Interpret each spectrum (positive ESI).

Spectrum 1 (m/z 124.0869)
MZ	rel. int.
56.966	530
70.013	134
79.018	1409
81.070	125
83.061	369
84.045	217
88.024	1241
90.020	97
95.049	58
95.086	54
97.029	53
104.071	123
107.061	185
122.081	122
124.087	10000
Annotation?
Tentative composition C6H10N3+. This spectrum alone may not be enough to confirm it. Elutes at 12.7 min.

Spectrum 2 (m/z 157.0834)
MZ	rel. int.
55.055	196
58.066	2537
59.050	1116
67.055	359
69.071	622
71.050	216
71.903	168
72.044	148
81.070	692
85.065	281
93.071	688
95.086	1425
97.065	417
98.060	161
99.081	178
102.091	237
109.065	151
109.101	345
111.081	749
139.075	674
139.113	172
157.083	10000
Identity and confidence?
Tentative composition C6H14NaO3+. This spectrum alone may not be enough to confirm it. Elutes at 12.8 min.

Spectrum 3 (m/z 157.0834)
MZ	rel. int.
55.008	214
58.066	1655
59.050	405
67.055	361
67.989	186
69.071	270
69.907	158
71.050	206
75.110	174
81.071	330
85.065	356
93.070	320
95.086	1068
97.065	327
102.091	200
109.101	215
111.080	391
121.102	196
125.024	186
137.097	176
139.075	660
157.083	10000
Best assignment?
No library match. No formula scored well. Small ions: 85.065 C5H9O+, 59.050 C3H7O+. Elutes at 12.9 min.

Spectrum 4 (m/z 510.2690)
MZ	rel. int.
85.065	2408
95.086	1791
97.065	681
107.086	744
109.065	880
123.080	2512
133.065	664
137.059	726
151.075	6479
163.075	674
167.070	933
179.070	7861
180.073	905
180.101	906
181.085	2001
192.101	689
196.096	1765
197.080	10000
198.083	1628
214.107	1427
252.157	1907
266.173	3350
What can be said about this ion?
Tentative composition C26H40NO9+. Estimated probability 0.78. Elutes at 12.8 min.

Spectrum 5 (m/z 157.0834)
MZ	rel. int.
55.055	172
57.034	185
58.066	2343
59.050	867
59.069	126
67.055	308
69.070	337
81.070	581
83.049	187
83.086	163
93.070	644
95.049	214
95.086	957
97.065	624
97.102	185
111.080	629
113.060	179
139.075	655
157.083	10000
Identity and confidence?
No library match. No formula scored well. Small ions: 83.049 C5H7O+, 59.050 C3H7O+. Elutes at 12.9 min.

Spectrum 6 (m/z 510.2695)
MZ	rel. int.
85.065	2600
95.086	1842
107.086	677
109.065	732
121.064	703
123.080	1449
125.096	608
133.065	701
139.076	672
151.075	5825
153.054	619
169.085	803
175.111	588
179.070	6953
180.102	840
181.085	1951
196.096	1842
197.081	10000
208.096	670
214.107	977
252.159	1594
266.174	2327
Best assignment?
Tentative composition C26H40NO9+. Estimated probability 0.78. Elutes at 12.9 min.

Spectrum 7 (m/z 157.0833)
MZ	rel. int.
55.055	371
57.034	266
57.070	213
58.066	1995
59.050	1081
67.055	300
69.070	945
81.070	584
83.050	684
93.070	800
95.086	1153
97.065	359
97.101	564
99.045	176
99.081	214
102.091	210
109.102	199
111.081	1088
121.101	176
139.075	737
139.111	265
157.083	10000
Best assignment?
Tentative composition C6H14NaO3+. This spectrum alone may not be enough to confirm it. Elutes at 12.7 min.

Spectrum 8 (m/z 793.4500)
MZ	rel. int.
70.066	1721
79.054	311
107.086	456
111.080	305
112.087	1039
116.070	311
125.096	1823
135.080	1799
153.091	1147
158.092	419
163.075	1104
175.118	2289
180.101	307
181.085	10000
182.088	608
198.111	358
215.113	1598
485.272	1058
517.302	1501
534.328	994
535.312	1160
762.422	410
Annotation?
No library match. No formula scored well. Small ions: 125.096 C8H13O+, 112.087 C5H10N3+, 70.066 C4H8N+. Elutes at 12.8 min.

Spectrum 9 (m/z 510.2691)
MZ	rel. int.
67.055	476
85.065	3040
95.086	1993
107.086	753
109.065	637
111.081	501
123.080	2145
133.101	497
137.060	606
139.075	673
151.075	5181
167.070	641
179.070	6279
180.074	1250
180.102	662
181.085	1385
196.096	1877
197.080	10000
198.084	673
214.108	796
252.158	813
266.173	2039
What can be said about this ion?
Tentative composition C26H40NO9+. Estimated probability 0.78. Elutes at 12.8 min.

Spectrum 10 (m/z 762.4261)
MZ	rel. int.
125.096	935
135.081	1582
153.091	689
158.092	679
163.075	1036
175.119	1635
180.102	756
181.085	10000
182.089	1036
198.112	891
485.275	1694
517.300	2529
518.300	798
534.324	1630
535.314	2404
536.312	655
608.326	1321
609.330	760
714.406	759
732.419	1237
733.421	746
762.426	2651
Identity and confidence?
Tentative composition C38H60N5O11+. Estimated probability 0.67. Elutes at 12.8 min.

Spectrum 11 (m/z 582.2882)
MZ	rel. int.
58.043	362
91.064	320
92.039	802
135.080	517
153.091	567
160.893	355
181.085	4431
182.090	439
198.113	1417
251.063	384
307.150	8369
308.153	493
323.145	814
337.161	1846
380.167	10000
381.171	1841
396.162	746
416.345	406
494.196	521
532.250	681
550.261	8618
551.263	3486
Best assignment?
Likely formula C27H45NO11 ([M+Na]+, ion C27H45NNaO11+). Likely class: Pyranodioxins. This scan alone may not settle the call. Estimated probability 0.91. Elutes at 12.9 min.

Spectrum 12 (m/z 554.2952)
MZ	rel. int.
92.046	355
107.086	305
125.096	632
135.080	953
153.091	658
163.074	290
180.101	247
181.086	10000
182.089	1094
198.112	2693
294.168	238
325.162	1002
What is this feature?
Tentative composition C28H44NO10+. Estimated probability 0.79. Elutes at 12.9 min.
Structure candidates for C28H43NO10 [M+H]+, most likely first: 12% C=C1CC(OC)(C(O)C(=O)NC2OCOC3C2OC(CC2CC(C)=CC(=O)O2)C(C)(C)C3OC)OC(C)C1C (in silico); 3% C=C1CC(OC)(C(O)C(=O)NC2OCOC3C2OC(CC=CC=CC(=O)OC)C(C)(C)C3OC)OC(C)C1C (in silico); 85% something else

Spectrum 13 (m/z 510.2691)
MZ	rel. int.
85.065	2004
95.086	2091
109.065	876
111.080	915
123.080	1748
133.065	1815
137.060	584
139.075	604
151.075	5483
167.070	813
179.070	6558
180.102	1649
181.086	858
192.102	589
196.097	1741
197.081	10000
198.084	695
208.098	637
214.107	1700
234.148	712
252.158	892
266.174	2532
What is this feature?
Tentative composition C26H40NO9+. Estimated probability 0.78. Elutes at 12.8 min.

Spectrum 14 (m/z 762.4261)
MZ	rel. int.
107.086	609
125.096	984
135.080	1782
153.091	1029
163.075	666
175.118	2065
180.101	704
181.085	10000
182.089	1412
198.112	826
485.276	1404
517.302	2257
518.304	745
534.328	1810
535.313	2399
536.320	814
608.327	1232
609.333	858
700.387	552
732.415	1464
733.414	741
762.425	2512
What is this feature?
Tentative composition C38H60N5O11+. Estimated probability 0.67. Elutes at 12.8 min.

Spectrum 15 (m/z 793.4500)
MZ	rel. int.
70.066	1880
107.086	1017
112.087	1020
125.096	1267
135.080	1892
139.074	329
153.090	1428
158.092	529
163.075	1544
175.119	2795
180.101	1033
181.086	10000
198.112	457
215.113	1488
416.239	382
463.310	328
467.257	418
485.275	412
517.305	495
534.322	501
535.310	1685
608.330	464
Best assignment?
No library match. No formula scored well. Small ions: 112.087 C5H10N3+, 107.086 C8H11+, 70.066 C4H8N+. Elutes at 12.8 min.

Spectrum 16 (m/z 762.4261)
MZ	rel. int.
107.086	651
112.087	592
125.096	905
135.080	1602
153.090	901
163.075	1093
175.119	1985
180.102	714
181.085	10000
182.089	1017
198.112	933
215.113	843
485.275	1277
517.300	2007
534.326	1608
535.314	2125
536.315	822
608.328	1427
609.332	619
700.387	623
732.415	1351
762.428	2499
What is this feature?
Tentative composition C38H60N5O11+. Estimated probability 0.67. Elutes at 12.8 min.

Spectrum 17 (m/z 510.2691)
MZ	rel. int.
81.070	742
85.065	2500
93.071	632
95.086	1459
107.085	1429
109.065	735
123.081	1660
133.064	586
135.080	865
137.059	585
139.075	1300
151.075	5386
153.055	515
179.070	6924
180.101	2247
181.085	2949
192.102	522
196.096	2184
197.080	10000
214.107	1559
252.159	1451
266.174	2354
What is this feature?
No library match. No formula scored well. Small ions: 107.085 C8H11+, 95.086 C7H11+, 85.065 C5H9O+. Elutes at 12.8 min.

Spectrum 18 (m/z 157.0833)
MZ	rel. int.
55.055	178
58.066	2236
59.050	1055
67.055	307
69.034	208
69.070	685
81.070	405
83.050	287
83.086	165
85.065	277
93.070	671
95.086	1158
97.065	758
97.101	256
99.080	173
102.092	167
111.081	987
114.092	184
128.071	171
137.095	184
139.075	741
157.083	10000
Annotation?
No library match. No formula scored well. Small ions: 85.065 C5H9O+, 83.050 C5H7O+, 59.050 C3H7O+. Elutes at 12.8 min.

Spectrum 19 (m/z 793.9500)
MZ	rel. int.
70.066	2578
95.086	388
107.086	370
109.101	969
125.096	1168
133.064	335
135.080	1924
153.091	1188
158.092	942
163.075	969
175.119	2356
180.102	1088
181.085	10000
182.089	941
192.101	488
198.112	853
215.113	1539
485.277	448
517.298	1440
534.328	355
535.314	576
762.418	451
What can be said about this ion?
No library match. No formula scored well. Small ions: 158.092 C6H12N3O2+, 109.101 C8H13+, 70.066 C4H8N+. Elutes at 12.8 min.

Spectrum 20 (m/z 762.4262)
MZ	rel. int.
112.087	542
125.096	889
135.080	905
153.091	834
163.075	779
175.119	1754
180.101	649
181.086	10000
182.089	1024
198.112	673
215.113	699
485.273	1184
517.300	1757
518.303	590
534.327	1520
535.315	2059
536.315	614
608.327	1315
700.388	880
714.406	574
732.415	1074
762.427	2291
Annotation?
Tentative composition C38H60N5O11+. Estimated probability 0.67. Elutes at 12.7 min.

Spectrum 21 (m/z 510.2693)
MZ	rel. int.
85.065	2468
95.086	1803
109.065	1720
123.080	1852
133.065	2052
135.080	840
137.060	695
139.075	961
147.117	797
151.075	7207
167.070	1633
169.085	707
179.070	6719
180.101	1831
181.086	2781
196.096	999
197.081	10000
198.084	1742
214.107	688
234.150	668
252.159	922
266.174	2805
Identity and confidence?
Tentative composition C26H40NO9+. Estimated probability 0.78. Elutes at 12.9 min.

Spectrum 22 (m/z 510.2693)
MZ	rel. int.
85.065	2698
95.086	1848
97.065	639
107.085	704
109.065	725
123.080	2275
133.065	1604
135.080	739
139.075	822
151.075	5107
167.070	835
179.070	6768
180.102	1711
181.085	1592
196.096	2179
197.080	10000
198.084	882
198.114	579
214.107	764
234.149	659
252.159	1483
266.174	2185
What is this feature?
Tentative composition C26H40NO9+. Estimated probability 0.78. Elutes at 12.8 min.

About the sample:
MS platform: Q Exactive
Preparation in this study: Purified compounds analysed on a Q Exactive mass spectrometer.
Sample: method: Q Exactive; run type: standard
Title: Theonella swinhoei standards
